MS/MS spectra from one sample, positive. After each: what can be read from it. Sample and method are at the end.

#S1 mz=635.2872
strong (>30%): 244.1295 [C10H18N3O4+] 341.1818 [C15H25N4O5+]
medium (5-30%): 147.0767 [C5H11N2O3+] 229.1551 [C11H21N2O3+] 267.1166 328.1653 392.1641
weak (<5%): 203.1183 [C12H15N2O+]
ID: Likely formula C29H42N6O8S ([M+H]+, ion C29H43N6O8S+). This scan alone may not settle the call. Estimated probability 0.70. Elutes at 3.4 min.

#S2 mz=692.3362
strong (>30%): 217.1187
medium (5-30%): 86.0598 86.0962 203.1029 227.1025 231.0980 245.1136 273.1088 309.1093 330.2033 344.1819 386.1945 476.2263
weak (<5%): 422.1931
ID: By mass alone: 86.0962 C5H12N+, 86.0598 C4H8NO+. Commonly read as 86.0962 (leucine or isoleucine immonium), though other structures fit. Elutes at 3.4 min.

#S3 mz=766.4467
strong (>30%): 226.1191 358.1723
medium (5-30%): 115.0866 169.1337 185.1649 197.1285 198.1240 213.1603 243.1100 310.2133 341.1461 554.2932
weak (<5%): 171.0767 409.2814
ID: By mass alone: 169.1337 C9H17N2O+, 115.0866 C5H11N2O+. Elutes at 3.4 min.

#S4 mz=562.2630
strong (>30%): 86.0964 [C5H12N+] 110.0713 [C5H8N3+] 183.1496 [C10H19N2O+] 211.1445 [C11H19N2O2+] 223.0718 227.1140 [C9H15N4O3+] 246.1167 330.2028
medium (5-30%): 120.0808 [C8H10N+] 157.0972 [C7H13N2O2+] 245.1139 247.1187 312.1928 562.2707
ID: Best ion formula, uncertain: C25H36N7O8+. Estimated probability 0.65. Elutes at 3.5 min.

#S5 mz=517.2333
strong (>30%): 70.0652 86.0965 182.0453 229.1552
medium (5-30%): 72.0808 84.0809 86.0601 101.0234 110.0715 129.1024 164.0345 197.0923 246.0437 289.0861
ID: By mass alone: 129.1024 C6H13N2O+, 110.0715 C5H8N3+, 101.0234 C4H5O3+, 86.0965 C5H12N+, 86.0601 C4H8NO+, 84.0809 C5H10N+, 72.0808 C4H10N+, 70.0652 C4H8N+. Commonly read as 86.0965 (leucine or isoleucine immonium), 70.0652 (proline immonium), though other structures fit. Candidate ion formulas, none certain: C22H37N4O8S+ (100% of fragment height). Elutes at 3.4 min.

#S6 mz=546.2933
strong (>30%): 72.0808 [C4H10N+] 86.0964 [C5H12N+] 197.1291 [C10H17N2O2+] 233.1295 [C13H17N2O2+] 261.1246 376.1895 [C21H28O6+•]
medium (5-30%): 116.0707 [C5H10NO2+] 129.1024 [C6H13N2O+] 143.1181 [C7H15N2O+] 187.1083 [C8H15N2O3+] 215.1398 [C10H19N2O3+] 279.1357 [C17H17N3O+•] 296.1987 332.1831
ID: Tentatively CC(N)C(=O)NC(C(=O)N1CCCC1C(=O)NC(Cc1ccc(O)cc1)C(=O)N1CCCC1C(=O)O)C(C)C or a related isomer (C27H39N5O7, [M+H]+). Estimated probability 0.51. Elutes at 3.5 min.

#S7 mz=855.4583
strong (>30%): 284.1245 397.2092 642.3459 [C28H48N7O10+]
medium (5-30%): 127.0863 [C6H11N2O+] 155.0811 [C7H11N2O2+] 186.1234 [C8H16N3O2+] 256.1291 [C11H18N3O4+] 369.2137 468.2818 496.2769 610.3203 625.3190 [C28H45N6O10+] 709.3865 855.4468
ID: Likely formula C37H62N10O13 ([M+H]+, ion C37H63N10O13+). Estimated probability 0.78. Elutes at 3.5 min.

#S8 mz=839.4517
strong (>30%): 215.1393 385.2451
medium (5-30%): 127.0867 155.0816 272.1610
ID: By mass alone: 155.0816 C7H11N2O2+, 127.0867 C6H11N2O+. Elutes at 3.3 min.

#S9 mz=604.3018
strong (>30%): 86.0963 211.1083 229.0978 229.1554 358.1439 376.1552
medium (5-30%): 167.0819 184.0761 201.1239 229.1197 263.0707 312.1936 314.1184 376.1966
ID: By mass alone: 167.0819 C8H11N2O2+, 86.0963 C5H12N+. Elutes at 3.5 min.

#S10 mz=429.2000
strong (>30%): 70.0650 [C4H8N+] 86.0962 [C5H12N+] 183.1494 [C10H19N2O+] 229.1552 [C11H21N2O3+]
medium (5-30%): 72.0806 [C4H10N+] 84.0442 [C4H6NO+] 84.0806 [C5H10N+] 88.0391 [C3H6NO2+] 129.1021 [C6H13N2O+] 187.0715 [C7H11N2O4+] 197.1287 [C10H17N2O2+] 205.0822 [C7H13N2O5+] 211.1444 [C11H19N2O2+] 316.1877 [C14H26N3O5+]
ID: Likely formula C18H28N4O8 ([M+H]+, ion C18H29N4O8+). This scan alone may not settle the call. Estimated probability 0.79. Elutes at 3.4 min.

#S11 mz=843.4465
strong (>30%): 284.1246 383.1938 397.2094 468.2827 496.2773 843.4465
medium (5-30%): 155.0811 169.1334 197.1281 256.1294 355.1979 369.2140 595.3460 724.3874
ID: By mass alone: 169.1334 C9H17N2O+. Elutes at 3.5 min.

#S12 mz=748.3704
strong (>30%): 217.1377 [C10H21N2OS+] 244.1703 [C16H22NO+] 488.2964
medium (5-30%): 84.0820 116.0725 129.1043 147.1153 185.0955 [C13H13O+] 226.1595 [C16H20N+] 233.1001 245.1335 [C19H17+] 261.0955 358.1511 391.2430
ID: [M+H]+ of C35H53N7O9S; probably CSCCC(NC(=O)C(N)CCC(=O)O)C(=O)N1CCCC1C(=O)NC(Cc1ccccc1)C(=O)N1CCCC1C(=O)NC(CCCCN)C(=O)O or a near isomer. Likely class: Polypeptides. Estimated probability 0.74. Elutes at 3.5 min.
Ranked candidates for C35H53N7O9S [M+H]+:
- CSCCC(NC(=O)C(N)CCC(=O)O)C(=O)N1CCCC1C(=O)NC(Cc1ccccc1)C(=O)N1CCCC1C(=O)NC(CCCCN)C(=O)O, p=0.74
- none of these, p=0.26

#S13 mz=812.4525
strong (>30%): 183.1492 [C10H19N2O+] 211.1442 [C11H19N2O2+] 215.1391 [C10H19N2O3+] 217.1185 [C9H17N2O4+] 243.1341 [C11H19N2O4+] 285.1561 [C12H21N4O4+] 312.1924 313.1949 318.1660 [C13H24N3O6+] 359.1924 528.3027 529.3050
medium (5-30%): 158.0924 [C6H12N3O2+] 356.2182
ID: Best ion formula, uncertain: C36H62N9O12+. This scan alone may not settle the call. Estimated probability 0.72. Elutes at 3.4 min.

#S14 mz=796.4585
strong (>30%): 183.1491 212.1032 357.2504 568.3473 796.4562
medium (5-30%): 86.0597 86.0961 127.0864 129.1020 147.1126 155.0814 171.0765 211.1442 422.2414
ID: By mass alone: 171.0765 C7H11N2O3+, 155.0814 C7H11N2O2+, 147.1126 C6H15N2O2+, 129.1020 C6H13N2O+, 127.0864 C6H11N2O+, 86.0961 C5H12N+, 86.0597 C4H8NO+. Commonly read as 86.0961 (leucine or isoleucine immonium), though other structures fit. Elutes at 3.5 min.

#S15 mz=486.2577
strong (>30%): 70.0651 [C4H8N+] 86.0963 [C5H12N+] 227.1394 [C11H19N2O3+] 255.1342 [C12H19N2O4+]
medium (5-30%): 72.0807 [C4H10N+] 84.0443 [C4H6NO+] 129.1022 [C6H13N2O+] 133.0608 [C4H9N2O3+] 170.1177 [C9H16NO2+] 183.1495 [C10H19N2O+] 213.1237 [C10H17N2O3+] 232.1295 [C9H18N3O4+] 326.2080 [C16H28N3O4+] 354.2025 [C17H28N3O5+]
ID: Likely formula C21H35N5O8 ([M+H]+, ion C21H36N5O8+). Estimated probability 0.84. Elutes at 3.4 min.

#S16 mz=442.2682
strong (>30%): 70.0652 [C4H8N+] 86.0965 [C5H12N+]
medium (5-30%): 69.0699 [C5H9+] 72.0808 [C4H10N+] 84.0808 [C5H10N+] 129.1024 [C6H13N2O+] 147.1131 [C6H15N2O2+] 157.0611 [C6H9N2O3+] 169.1339 [C9H17N2O+] 183.1497 [C10H19N2O+] 185.1652 [C10H21N2O+] 197.1288 [C10H17N2O2+] 211.1446 [C11H19N2O2+] 212.1035 [C9H14N3O3+]
ID: Likely formula C20H35N5O6 ([M+H]+, ion C20H36N5O6+). This scan alone may not settle the call. Estimated probability 0.71. Elutes at 3.4 min.

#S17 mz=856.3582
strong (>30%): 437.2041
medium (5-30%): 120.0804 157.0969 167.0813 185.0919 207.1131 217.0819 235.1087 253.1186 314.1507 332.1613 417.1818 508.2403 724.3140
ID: Losses from the precursor: C5H8O4 to 724.3140. By mass alone: 167.0813 C8H11N2O2+, 157.0969 C7H13N2O2+, 120.0804 C8H10N+. Commonly read as 120.0804 (phenylalanine immonium), though other structures fit. Elutes at 3.4 min.

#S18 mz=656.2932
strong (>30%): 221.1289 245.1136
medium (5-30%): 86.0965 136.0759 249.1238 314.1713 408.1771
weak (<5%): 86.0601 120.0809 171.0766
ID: By mass alone: 136.0759 C8H10NO+, 86.0965 C5H12N+. Commonly read as 136.0759 (tyrosine immonium), though other structures fit. Elutes at 3.5 min.

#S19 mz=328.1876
strong (>30%): 70.0651 [C4H8N+] 72.0808 [C4H10N+]
medium (5-30%): 84.0444 [C4H6NO+] 86.0965 [C5H12N+] 118.0865 [C5H12NO2+] 169.1342 [C9H17N2O+] 183.1136 [C9H15N2O2+]
weak (<5%): 120.0810 [C8H10N+] 183.1500 [C10H19N2O+]
ID: Likely formula C15H25N3O5 ([M+H]+, ion C15H26N3O5+). Estimated probability 0.89. Elutes at 3.5 min.
Ranked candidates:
- CC(C)C(NC(=O)C(NC(=O)C1CCC(=O)N1)C(C)C)C(=O)O as [M+H]+ (in silico), p=0.16
- Glu-Val-Val, CC(C)C(NC(=O)C(NC(=O)C(N)CCC(=O)O)C(C)C)C(=O)O as [M+H-H2O]+, p=0.10
- none of these, p=0.74

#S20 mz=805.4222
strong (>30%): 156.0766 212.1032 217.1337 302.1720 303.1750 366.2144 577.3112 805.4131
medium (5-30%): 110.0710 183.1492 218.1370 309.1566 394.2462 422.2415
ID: By mass alone: 156.0766 C6H10N3O2+, 110.0710 C5H8N3+. Commonly read as 110.0710 (histidine immonium), though other structures fit. Elutes at 3.4 min.

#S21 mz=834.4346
strong (>30%): 834.4326 [C36H61N9NaO12+ (precursor)]
medium (5-30%): 120.0804 [C8H10N+] 127.0863 [C6H11N2O+] 171.0766 [C7H11N2O3+] 226.1189 [C10H16N3O3+] 444.2523 489.2795 590.3278 689.3599 728.4060 733.3852 [C32H54N8NaO10+] 772.4301 790.4078 817.4034
ID: Best ion formula, uncertain: C36H61N9NaO12+. This ion alone may not settle the call. Estimated probability 0.72. Elutes at 3.4 min.

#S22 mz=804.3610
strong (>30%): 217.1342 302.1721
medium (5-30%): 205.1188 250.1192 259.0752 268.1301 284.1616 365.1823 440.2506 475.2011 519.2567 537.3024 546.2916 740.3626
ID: No annotation. Elutes at 3.4 min.

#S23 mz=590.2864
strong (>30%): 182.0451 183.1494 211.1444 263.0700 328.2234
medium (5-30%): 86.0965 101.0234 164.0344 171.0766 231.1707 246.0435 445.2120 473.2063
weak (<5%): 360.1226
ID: By mass alone: 171.0766 C7H11N2O3+, 101.0234 C4H5O3+, 86.0965 C5H12N+. Elutes at 3.4 min.

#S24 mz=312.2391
strong (>30%): 59.0492 [C3H7O+] 89.0598 [C4H9O2+]
medium (5-30%): 70.0651 87.0441 [C4H7O2+] 103.0755 [C5H11O2+] 133.0863 147.1020 [C7H15O3+] 267.1819
ID: Likely formula C14H30O6 ([M+NH4]+, ion C14H34NO6+). This scan alone may not settle the call. Estimated probability 0.83. Elutes at 3.4 min.

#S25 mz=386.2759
strong (>30%): 89.0595 [C4H9O2+] 133.0859
medium (5-30%): 70.0650 87.0439 [C4H7O2+] 177.1124 [C8H17O4+] 239.1494 [C10H23O6+] 341.2182 [C15H33O8+ loss of C2H7N]
weak (<5%): 147.1016 [C7H15O3+] 195.1229 [C8H19O5+]
ID: Best ion formula, uncertain: C17H40NO8+. Estimated probability 0.54. Elutes at 3.5 min.
Ranked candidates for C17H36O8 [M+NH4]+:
- CC(C)OCCOCCOCCOCCOCCOCCOCCO, p=0.34
- none of these, p=0.66

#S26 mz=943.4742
strong (>30%): 284.1248 397.2094 730.3608
medium (5-30%): 155.0815 [C7H11N2O2+] 186.1239 [C8H16N3O2+] 256.1295 [C11H18N3O4+] 369.2139 468.2821 496.2769 610.3196 625.3190 709.3868 838.4286 943.4709 [C40H67N10O16+ (precursor)]
ID: Best ion formula, uncertain: C40H67N10O16+. Estimated probability 0.55. Elutes at 3.4 min.

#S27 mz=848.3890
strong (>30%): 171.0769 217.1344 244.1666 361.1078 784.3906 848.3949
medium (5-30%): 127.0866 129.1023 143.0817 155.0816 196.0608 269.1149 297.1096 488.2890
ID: By mass alone: 171.0769 C7H11N2O3+, 155.0816 C7H11N2O2+, 143.0817 C6H11N2O2+, 129.1023 C6H13N2O+, 127.0866 C6H11N2O+. Elutes at 3.5 min.

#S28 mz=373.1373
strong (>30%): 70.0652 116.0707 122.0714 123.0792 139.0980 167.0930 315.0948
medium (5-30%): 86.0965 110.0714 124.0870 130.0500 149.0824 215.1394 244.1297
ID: By mass alone: 167.0930 C7H11N4O+, 149.0824 C7H9N4+, 139.0980 C6H11N4+, 130.0500 C5H8NO3+, 124.0870 C6H10N3+, 122.0714 C6H8N3+, 116.0707 C5H10NO2+, 110.0714 C5H8N3+, 86.0965 C5H12N+, 70.0652 C4H8N+. Commonly read as 110.0714 (histidine immonium), 86.0965 (leucine or isoleucine immonium), 70.0652 (proline immonium), though other structures fit. Elutes at 3.5 min.

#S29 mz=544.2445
strong (>30%): 191.0816 [C10H11N2O2+] 233.1320 356.1274 [C15H22N3O5S+]
medium (5-30%): 86.0964 [C5H12N+] 169.1336 [C9H17N2O+] 181.0973 [C9H13N2O2+] 207.1004 [C10H13N3O2+•] 209.0922 [C10H13N2O3+] 217.1186 [C9H17N2O4+] 261.1271 292.1296 [C14H18N3O4+] 314.1713 [C14H24N3O5+] 336.1588 441.2167 [C20H33N4O5S+]
ID: Likely formula C23H37N5O8S ([M+H]+, ion C23H38N5O8S+). Estimated probability 0.72. Elutes at 3.4 min.

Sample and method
Sample origin: Escherichia coli
MS platform: Orbitrap ID-X
Preparation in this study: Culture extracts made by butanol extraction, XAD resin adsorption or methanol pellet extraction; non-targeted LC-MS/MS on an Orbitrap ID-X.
Sample metadata: method: Orbitrap ID-X LC-MS/MS; medium: M20; extract: XAD resin
Dataset: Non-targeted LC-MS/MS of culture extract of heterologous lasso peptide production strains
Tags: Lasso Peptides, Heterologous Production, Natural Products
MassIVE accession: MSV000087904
